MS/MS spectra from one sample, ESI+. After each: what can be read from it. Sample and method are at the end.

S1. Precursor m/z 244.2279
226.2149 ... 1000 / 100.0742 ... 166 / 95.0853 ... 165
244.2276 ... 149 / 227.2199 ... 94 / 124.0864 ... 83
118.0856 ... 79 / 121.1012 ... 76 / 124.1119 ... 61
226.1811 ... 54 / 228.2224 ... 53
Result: Tentative composition C14H30NO2+. This spectrum alone may not be enough to confirm it. It comes off at 5.2 min.

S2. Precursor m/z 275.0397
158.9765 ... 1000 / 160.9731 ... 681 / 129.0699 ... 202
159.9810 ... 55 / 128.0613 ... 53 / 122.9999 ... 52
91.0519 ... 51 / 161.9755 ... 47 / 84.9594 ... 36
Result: Tentative composition C16H13Cl2+. Confidence 0.80. It comes off at 5.3 min.
Annotated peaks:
m/z 122.9999 C7H4Cl+
m/z 129.0699 C10H9+
m/z 158.9765 C7H5Cl2+

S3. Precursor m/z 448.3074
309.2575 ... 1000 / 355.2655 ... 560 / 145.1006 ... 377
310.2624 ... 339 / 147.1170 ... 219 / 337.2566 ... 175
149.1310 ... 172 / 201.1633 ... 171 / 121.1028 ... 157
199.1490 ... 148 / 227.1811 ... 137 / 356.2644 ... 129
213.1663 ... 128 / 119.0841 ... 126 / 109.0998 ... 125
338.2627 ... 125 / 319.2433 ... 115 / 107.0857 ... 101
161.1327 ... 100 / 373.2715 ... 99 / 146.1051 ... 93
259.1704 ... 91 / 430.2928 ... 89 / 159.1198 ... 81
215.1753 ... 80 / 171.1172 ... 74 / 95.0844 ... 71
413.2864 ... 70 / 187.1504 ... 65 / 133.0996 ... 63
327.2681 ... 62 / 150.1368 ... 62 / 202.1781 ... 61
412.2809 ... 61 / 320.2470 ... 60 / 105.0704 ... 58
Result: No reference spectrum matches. Formula: undetermined. Fragments with one fitting formula: 171.1172 C13H15+, 161.1327 C12H17+, 147.1170 C11H15+, 145.1006 C11H13+, 107.0857 C8H11+, 105.0704 C8H9+. It comes off at 5.6 min.

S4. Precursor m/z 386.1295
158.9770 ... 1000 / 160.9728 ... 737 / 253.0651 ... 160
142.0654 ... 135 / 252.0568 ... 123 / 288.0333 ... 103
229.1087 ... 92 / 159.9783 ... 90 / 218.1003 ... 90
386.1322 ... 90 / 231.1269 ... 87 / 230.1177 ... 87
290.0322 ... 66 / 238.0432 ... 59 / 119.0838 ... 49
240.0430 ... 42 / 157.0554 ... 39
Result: Ion formula C18H20N5O3S+; adduct and structure open. This scan alone may not settle the call. Some main peaks are unassigned, so the spectrum may be mixed. It comes off at 5.9 min.

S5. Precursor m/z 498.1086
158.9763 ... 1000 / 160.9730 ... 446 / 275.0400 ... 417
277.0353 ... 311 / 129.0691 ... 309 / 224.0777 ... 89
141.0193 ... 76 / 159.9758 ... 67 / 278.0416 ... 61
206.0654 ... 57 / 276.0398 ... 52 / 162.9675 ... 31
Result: Tentative composition C23H26Cl2NO7+. Confidence 0.59. It comes off at 6.1 min.
Annotated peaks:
m/z 129.0691 C10H9+
m/z 158.9763 C7H5Cl2+
m/z 206.0654 C7H12NO6+
m/z 275.0400 C16H13Cl2+
m/z 276.0398 C8H16Cl2NO5+
m/z 277.0353 C13H9O7+
Candidates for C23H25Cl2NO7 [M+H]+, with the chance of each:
CN(OC1OC(C(=O)O)C(O)C(O)C1O)C1CCC(c2ccc(Cl)c(Cl)c2)c2ccccc21, p=0.09
CON(C1CCC(c2ccc(Cl)c(Cl)c2)c2ccccc21)C1OC(C(=O)O)C(O)C(O)C1O (in silico), p=0.07
other, p=0.84

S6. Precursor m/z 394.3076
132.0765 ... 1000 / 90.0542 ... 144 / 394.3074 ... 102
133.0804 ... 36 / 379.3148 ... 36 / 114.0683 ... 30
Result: Likely formula C22H39N3O3 ([M+H]+, ion C22H40N3O3+). This scan alone may not settle the call. Confidence 0.89. It comes off at 7.0 min.
Annotated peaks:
m/z 90.0542 C3H8NO2+
m/z 132.0765 C4H10N3O2+
m/z 394.3074 C22H40N3O3+ (precursor)

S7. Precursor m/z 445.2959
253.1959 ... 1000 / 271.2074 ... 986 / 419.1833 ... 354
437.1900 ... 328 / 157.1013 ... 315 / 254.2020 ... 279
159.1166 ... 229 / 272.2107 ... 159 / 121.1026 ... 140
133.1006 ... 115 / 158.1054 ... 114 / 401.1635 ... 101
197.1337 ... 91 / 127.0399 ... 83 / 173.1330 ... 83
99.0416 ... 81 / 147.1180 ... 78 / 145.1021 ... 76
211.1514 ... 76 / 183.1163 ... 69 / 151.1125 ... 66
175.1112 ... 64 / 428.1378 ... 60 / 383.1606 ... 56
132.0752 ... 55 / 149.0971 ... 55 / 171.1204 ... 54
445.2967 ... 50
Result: Tentative composition C27H41O5+. This spectrum alone may not be enough to confirm it. It comes off at 7.2 min.

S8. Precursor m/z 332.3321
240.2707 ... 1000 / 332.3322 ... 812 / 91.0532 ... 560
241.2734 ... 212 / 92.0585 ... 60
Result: Ion formula C23H42N+; adduct and structure open. This scan alone may not settle the call. It comes off at 7.5 min.

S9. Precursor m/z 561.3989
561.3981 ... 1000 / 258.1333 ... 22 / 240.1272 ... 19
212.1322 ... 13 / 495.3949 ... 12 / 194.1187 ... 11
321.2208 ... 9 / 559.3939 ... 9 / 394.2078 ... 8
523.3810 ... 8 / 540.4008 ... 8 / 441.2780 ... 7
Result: Tentative composition C28H58NaO9+. Another ion of the same compound would help confirm this. It comes off at 7.7 min.

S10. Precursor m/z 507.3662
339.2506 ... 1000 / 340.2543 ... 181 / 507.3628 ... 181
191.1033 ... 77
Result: Tentative composition C28H52NaO6+. Confidence 0.67. It comes off at 8.2 min.
Annotated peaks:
m/z 191.1033 C10H16NaO2+
m/z 339.2506 C18H36NaO4+
m/z 507.3628 C28H52NaO6+ (precursor)

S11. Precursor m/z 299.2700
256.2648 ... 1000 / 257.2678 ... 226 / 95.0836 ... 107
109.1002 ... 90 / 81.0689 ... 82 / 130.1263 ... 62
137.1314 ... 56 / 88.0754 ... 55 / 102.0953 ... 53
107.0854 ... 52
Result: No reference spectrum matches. Formula: undetermined. Fragments with one fitting formula: 107.0854 C8H11+, 88.0754 C4H10NO+. It comes off at 8.5 min.

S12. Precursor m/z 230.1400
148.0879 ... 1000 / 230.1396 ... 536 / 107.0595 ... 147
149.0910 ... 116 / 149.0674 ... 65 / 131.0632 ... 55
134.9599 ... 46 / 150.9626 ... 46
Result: Ion formula C12H16N5+; adduct and structure open. This scan alone may not settle the call. It comes off at 11.2 min.

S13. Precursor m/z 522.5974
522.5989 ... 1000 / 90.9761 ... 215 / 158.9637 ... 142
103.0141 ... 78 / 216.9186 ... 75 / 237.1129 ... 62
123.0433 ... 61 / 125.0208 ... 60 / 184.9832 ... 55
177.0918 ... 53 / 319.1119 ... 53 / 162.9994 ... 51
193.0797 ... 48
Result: Tentative composition C36H76N+. This scan alone may not settle the call. It comes off at 12.9 min.

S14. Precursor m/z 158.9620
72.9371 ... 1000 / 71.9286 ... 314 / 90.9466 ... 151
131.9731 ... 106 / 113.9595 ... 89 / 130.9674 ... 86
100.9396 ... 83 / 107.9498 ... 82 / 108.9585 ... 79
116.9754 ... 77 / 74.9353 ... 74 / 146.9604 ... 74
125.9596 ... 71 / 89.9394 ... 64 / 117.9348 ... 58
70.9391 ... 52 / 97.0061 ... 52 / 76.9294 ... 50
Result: Likely inorganic or metal-containing ion. Confidence 0.80. It comes off at 13.5 min.

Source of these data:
Sample origin: Homo sapiens
Instrument: maXis
Material: blood plasma
Clinical group: HIV-, Lifetime MDD
Dataset: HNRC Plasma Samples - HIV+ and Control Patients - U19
